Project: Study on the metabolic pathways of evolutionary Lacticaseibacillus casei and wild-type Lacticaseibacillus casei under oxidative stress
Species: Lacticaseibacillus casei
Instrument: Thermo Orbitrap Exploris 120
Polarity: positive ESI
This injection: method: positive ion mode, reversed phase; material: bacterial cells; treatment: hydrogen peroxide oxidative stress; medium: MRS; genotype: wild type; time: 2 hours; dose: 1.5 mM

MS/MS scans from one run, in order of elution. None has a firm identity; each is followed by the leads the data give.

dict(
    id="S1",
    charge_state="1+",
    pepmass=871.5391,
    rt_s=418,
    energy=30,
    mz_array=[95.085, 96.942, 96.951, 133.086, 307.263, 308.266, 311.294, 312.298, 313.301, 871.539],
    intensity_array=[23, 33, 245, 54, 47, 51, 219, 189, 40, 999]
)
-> Fragments with one fitting formula: 133.086 C6H13O3+, 95.085 C7H11+.

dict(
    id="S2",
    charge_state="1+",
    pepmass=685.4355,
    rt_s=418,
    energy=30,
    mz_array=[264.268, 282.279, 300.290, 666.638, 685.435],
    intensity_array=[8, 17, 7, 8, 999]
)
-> The ion is C42H63NaO4P+. Another ion of the same compound would help confirm this.

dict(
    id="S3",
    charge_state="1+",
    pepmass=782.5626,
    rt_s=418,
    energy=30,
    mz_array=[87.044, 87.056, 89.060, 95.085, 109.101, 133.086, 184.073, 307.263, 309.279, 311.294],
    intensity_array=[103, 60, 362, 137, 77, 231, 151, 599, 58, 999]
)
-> Ion C40H80NO13+, likely [M+NH4]+ of C40H76O13; structure open. This scan alone may not settle the call.
Peaks: 87.044 C4H7O2+; 89.060 C4H9O2+; 95.085 C7H11+; 109.101 C8H13+; 133.086 C6H13O3+; 184.073 C9H12O4+•; 307.263 C20H35O2+; 309.279 C20H37O2+; 311.294 C20H39O2+
Candidates for C40H76O13 [M+NH4]+, with the chance of each: CCCCCC=CCC=CCCCCCCCC(=O)OCCOCCOCCOCCOCCOCCOCCOCCOCCOCCOCCO (in silico), p=14%; none of these, p=86%

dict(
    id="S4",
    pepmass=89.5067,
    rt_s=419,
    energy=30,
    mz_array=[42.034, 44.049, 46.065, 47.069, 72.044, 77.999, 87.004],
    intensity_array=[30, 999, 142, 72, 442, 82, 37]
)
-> Unknown.

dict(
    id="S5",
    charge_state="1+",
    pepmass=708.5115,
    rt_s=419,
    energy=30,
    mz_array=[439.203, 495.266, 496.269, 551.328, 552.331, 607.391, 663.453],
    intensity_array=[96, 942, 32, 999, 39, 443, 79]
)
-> Formula candidates: C44H71NO4P+ (86% of fragment height).

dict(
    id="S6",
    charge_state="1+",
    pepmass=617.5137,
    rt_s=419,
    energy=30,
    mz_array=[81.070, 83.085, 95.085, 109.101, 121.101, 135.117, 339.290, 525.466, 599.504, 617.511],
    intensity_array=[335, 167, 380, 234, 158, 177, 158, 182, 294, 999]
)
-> Best ion formula, uncertain: C39H69O5+.
Peaks: 81.070 C6H9+; 83.085 C6H11+; 95.085 C7H11+; 109.101 C8H13+; 121.101 C9H13+; 135.117 C10H15+; 339.290 C21H39O3+; 525.466 C36H61O2+ loss of C3H8O3; 599.504 C39H67O4+ loss of H2O; 617.511 precursor

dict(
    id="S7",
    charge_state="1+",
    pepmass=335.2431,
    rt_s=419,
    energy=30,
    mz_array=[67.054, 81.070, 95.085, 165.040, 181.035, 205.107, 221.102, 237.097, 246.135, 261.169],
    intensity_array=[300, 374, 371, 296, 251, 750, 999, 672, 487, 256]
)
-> Fragments with one fitting formula: 95.085 C7H11+, 81.070 C6H9+, 67.054 C5H7+.

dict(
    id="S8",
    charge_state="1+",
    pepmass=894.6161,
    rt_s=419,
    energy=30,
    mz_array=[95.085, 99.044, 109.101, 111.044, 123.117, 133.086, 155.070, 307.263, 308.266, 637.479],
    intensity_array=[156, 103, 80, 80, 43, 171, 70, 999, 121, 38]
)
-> Fragments with one fitting formula: 155.070 C8H11O3+, 133.086 C6H13O3+, 111.044 C6H7O2+, 109.101 C8H13+, 99.044 C5H7O2+, 95.085 C7H11+.

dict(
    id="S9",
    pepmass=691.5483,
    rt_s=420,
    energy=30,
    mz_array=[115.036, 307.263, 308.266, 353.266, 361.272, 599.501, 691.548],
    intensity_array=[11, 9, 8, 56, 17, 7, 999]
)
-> Ion C40H76NaO7+, likely [M+Na]+ of C40H76O7; structure open. Another ion of the same compound would help confirm this.
Peaks: 115.036 C3H8NaO3+; 307.263 C20H35O2+; 353.266 C19H38NaO4+; 361.272 C21H38NaO3+; 599.501 C37H68NaO4+ loss of C3H8O3; 691.548 precursor

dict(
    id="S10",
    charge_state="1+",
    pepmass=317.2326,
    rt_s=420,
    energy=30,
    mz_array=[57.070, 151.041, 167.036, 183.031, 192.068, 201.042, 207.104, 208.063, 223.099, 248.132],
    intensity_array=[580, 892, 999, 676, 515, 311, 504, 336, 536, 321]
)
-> Fragments with one fitting formula: 57.070 C4H9+.

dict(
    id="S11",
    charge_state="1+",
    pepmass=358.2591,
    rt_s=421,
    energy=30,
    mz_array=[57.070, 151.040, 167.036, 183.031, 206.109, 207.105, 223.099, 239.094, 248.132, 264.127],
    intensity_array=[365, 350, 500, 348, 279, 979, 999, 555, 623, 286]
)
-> Fragments with one fitting formula: 57.070 C4H9+.

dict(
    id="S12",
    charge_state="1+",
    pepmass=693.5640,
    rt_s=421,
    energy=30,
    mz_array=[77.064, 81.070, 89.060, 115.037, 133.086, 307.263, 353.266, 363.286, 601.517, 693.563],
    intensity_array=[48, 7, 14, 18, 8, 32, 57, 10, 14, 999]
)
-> Best ion formula, uncertain: C40H78NaO7+.
Peaks: 81.070 C6H9+; 115.037 C3H8NaO3+; 307.263 C20H35O2+; 353.266 C19H38NaO4+; 363.286 C21H40NaO3+; 693.563 precursor

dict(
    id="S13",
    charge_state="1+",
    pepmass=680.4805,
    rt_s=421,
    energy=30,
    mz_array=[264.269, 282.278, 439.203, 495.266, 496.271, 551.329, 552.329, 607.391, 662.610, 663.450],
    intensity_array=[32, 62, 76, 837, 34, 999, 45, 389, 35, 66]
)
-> Tentatively Tris(2,4-di-tert-butylphenyl)phosphate, CC(C)(C)c1ccc(OP(=O)(Oc2ccc(C(C)(C)C)cc2C(C)(C)C)Oc2ccc(C(C)(C)C)cc2C(C)(C)C)c(C(C)(C)C)c1 (C42H63O4P, [M+NH4]+). Class: Organic phosphoric acids and derivatives.
Peaks: 282.278 C18H36NO+; 439.203 C26H32O4P+; 495.266 C30H40O4P+; 551.329 C34H48O4P+; 607.391 C38H56O4P+ loss of C4H11N
Candidates for C42H63O4P [M+NH4]+, with the chance of each: Tris(2,4-di-tert-butylphenyl)phosphate, CC(C)(C)c1ccc(OP(=O)(Oc2ccc(C(C)(C)C)cc2C(C)(C)C)Oc2ccc(C(C)(C)C)cc2C(C)(C)C)c(C(C)(C)C)c1, p=62%; none of these, p=38%

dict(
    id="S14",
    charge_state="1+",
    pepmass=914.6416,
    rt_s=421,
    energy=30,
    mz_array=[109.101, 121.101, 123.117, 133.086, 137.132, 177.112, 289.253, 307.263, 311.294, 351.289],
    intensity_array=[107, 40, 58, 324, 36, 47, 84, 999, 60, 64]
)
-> Fragments with one fitting formula: 133.086 C6H13O3+, 123.117 C9H15+, 109.101 C8H13+.

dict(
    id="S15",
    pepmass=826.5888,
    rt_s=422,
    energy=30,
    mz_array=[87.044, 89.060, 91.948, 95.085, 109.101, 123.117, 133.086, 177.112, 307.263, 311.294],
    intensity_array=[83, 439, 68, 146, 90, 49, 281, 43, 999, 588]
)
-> Ion C42H84NO14+, likely [M+NH4]+ of C42H80O14; structure open. This scan alone may not settle the call.
Peaks: 87.044 C4H7O2+; 89.060 C4H9O2+; 95.085 C7H11+; 109.101 C8H13+; 123.117 C9H15+; 133.086 C6H13O3+; 177.112 C8H17O4+; 307.263 C20H35O2+; 311.294 C20H39O2+
Candidates for C42H80O14 [M+NH4]+, with the chance of each: CCCCCC=CCC=CCCCCCCCC(=O)OCCOCCOCCOCCOCCOCCOCCOCCOCCOCCOCCOCCO (in silico), p=13%; none of these, p=87%

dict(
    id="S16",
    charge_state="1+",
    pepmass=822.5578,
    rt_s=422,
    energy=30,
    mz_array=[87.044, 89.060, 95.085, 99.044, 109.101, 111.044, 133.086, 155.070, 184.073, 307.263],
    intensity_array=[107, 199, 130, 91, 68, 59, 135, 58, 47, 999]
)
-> Ion C42H80NO14+, likely [M+NH4]+ of C42H76O14; structure open.
Peaks: 87.044 C4H7O2+; 89.060 C4H9O2+; 95.085 C7H11+; 99.044 C5H7O2+; 109.101 C8H13+; 111.044 C6H7O2+; 133.086 C6H13O3+; 155.070 C8H11O3+; 307.263 C20H35O2+

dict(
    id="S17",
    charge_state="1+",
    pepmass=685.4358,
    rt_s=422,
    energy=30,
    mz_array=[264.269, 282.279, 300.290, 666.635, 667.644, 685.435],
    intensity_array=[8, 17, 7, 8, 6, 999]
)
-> The ion is C42H63NaO4P+. Another ion of the same compound would help confirm this.

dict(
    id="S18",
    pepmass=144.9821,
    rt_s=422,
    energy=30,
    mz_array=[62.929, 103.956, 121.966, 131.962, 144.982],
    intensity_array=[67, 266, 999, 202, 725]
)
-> Likely inorganic or metal-containing ion.

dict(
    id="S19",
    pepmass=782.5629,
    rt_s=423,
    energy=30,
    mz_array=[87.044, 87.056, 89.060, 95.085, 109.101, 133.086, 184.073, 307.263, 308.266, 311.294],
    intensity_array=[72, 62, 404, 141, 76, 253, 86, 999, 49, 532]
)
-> Ion C40H80NO13+, likely [M+NH4]+ of C40H76O13; structure open. This scan alone may not settle the call.
Peaks: 87.044 C4H7O2+; 89.060 C4H9O2+; 95.085 C7H11+; 109.101 C8H13+; 133.086 C6H13O3+; 307.263 C20H35O2+; 311.294 C20H39O2+
Candidates for C40H76O13 [M+NH4]+, with the chance of each: CCCCCC=CCC=CCCCCCCCC(=O)OCCOCCOCCOCCOCCOCCOCCOCCOCCOCCOCCO (in silico), p=14%; none of these, p=86%

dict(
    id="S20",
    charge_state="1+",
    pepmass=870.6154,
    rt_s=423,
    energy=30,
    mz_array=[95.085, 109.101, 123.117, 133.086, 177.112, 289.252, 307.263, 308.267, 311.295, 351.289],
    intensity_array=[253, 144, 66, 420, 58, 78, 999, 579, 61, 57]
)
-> Fragments with one fitting formula: 133.086 C6H13O3+, 123.117 C9H15+, 109.101 C8H13+, 95.085 C7H11+.

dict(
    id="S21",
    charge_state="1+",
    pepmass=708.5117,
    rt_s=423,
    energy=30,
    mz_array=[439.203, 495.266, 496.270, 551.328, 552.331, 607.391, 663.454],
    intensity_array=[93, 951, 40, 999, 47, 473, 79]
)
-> Formula candidates: C44H71NO4P+ (85% of fragment height).

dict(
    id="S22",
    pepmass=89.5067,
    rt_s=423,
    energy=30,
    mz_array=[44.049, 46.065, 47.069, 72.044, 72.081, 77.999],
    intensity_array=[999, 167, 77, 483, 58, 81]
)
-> No annotation.

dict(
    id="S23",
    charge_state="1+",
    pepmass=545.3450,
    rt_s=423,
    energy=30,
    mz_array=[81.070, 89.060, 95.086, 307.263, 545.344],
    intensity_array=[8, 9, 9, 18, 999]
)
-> Tentatively CC(C)C1=CC2=CCC3C(C)(C(=O)OCCOCCOCCOCCOCCO)CCCC3(C)C2CC1 (C30H50O7, [M+Na]+). Another ion of the same compound would help confirm this.
Peaks: 81.070 C6H9+; 95.086 C7H11+; 307.263 C20H35O2+; 545.344 precursor

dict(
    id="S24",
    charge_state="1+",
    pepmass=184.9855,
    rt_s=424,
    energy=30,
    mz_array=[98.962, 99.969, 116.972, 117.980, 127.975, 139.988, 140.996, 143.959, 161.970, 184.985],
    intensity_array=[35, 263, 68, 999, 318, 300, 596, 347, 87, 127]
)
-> Likely inorganic or metal-containing ion.

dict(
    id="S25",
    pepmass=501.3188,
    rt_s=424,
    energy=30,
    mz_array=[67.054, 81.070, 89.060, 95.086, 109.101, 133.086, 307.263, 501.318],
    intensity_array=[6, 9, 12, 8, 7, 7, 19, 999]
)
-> Ion C28H46NaO6+, likely [M+Na]+ of C28H46O6; structure open. Class: Prenol lipids. Another ion of the same compound would help confirm this.
Peaks: 67.054 C5H7+; 81.070 C6H9+; 95.086 C7H11+; 109.101 C8H13+; 307.263 C20H35O2+; 501.318 precursor

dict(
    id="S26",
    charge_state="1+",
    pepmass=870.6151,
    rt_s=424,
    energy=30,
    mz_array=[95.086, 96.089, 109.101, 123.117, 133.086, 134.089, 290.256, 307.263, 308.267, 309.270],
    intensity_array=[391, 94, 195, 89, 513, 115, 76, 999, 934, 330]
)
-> Fragments with one fitting formula: 133.086 C6H13O3+, 123.117 C9H15+, 109.101 C8H13+, 95.086 C7H11+.

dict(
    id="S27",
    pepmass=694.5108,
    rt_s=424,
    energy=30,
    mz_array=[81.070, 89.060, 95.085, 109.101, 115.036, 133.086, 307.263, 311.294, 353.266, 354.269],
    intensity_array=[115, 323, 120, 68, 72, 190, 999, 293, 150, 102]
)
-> Ion C36H72NO11+, likely [M+NH4]+ of C36H68O11; structure open. Class: Fatty Acyls.
Peaks: 81.070 C6H9+; 89.060 C4H9O2+; 95.085 C7H11+; 109.101 C8H13+; 133.086 C6H13O3+; 307.263 C20H35O2+; 311.294 C20H39O2+
Candidates for C36H68O11 [M+NH4]+, with the chance of each: CCCCCC=CCC=CCCCCCCCC(=O)OCCOCCOCCOCCOCCOCCOCCOCCOCCO (in silico), p=22%; none of these, p=78%

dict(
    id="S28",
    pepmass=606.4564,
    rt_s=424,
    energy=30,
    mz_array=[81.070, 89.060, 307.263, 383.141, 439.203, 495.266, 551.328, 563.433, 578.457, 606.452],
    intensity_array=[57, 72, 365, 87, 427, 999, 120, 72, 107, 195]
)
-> The ion is C32H64NO9+. This scan alone may not settle the call. Some main peaks are unassigned, so the spectrum may be mixed.

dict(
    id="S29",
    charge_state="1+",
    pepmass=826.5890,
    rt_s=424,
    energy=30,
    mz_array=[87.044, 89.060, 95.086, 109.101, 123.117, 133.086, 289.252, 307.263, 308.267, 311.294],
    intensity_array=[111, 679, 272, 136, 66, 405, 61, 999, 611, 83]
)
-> Ion C42H84NO14+, likely [M+NH4]+ of C42H80O14; structure open. This scan alone may not settle the call.
Peaks: 87.044 C4H7O2+; 89.060 C4H9O2+; 95.086 C7H11+; 109.101 C8H13+; 123.117 C9H15+; 133.086 C6H13O3+; 289.252 C20H33O+; 307.263 C20H35O2+; 311.294 C20H39O2+
Candidates for C42H80O14 [M+NH4]+, with the chance of each: CCCCCC=CCC=CCCCCCCCC(=O)OCCOCCOCCOCCOCCOCCOCCOCCOCCOCCOCCOCCO (in silico), p=13%; none of these, p=87%

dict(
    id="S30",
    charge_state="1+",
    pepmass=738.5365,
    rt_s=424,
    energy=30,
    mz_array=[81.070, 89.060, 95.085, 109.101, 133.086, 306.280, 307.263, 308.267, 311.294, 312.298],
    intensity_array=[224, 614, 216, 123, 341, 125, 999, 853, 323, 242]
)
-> Tentatively CCCCCC=CCC=CCCCCCCCC(=O)OCCOCCOCCOCCOCCOCCOCCOCCOCCOCCO or a related isomer (C38H72O12, [M+NH4]+). This scan alone may not settle the call.
Peaks: 81.070 C6H9+; 89.060 C4H9O2+; 95.085 C7H11+; 109.101 C8H13+; 133.086 C6H13O3+; 306.280 C20H36NO+; 307.263 C20H35O2+; 311.294 C20H39O2+
Candidates for C38H72O12 [M+NH4]+, with the chance of each: CCCCCC=CCC=CCCCCCCCC(=O)OCCOCCOCCOCCOCCOCCOCCOCCOCCOCCO, p=61%; none of these, p=39%

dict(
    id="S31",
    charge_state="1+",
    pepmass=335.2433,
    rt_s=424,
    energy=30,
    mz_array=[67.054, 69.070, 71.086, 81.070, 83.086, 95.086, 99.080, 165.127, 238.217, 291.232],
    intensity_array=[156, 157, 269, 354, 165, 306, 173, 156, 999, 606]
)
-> Fragments with one fitting formula: 99.080 C6H11O+, 95.086 C7H11+, 83.086 C6H11+, 81.070 C6H9+, 71.086 C5H11+, 69.070 C5H9+, 67.054 C5H7+.

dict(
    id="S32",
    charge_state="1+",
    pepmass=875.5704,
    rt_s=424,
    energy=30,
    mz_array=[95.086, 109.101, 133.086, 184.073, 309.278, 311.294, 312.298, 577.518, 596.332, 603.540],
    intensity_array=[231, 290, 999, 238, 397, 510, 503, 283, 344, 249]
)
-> Fragments with one fitting formula: 133.086 C6H13O3+, 109.101 C8H13+, 95.086 C7H11+.

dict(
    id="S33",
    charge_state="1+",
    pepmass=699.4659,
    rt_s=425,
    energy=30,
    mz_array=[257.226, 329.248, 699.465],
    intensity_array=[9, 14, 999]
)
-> Ion C36H68NaO11+, likely [M+Na]+ of C36H68O11; structure open. Class: Fatty Acyls. Another ion of the same compound would help confirm this.
Peaks: 257.226 C19H29+; 329.248 C22H33O2+; 699.465 precursor

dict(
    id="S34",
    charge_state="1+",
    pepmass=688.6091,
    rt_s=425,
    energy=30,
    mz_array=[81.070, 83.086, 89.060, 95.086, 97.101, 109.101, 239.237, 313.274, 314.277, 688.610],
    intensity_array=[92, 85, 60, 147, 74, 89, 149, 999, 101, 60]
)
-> Best ion formula, uncertain: C40H82NO7+.
Peaks: 81.070 C6H9+; 83.086 C6H11+; 95.086 C7H11+; 97.101 C7H13+; 109.101 C8H13+; 239.237 C16H31O+; 313.274 C19H37O3+; 688.610 precursor
Candidates for C40H78O7 [M+NH4]+, with the chance of each: CCCCCCCCCCCCCCCC(=O)OCC(COCCOCCOC)OC(=O)CCCCCCCCCCCCCCC, p=9%; CCCCCCCCCCCCCCCCCC(=O)OCC(O)COCC(O)COC(=O)CCCCCCCCCCCCCCC (in silico), p=4%; CCCCCCCCCCCCCCCCCC(=O)OCC(CO)OC(CO)COC(=O)CCCCCCCCCCCCCCC, p=4%; none of these, p=83%
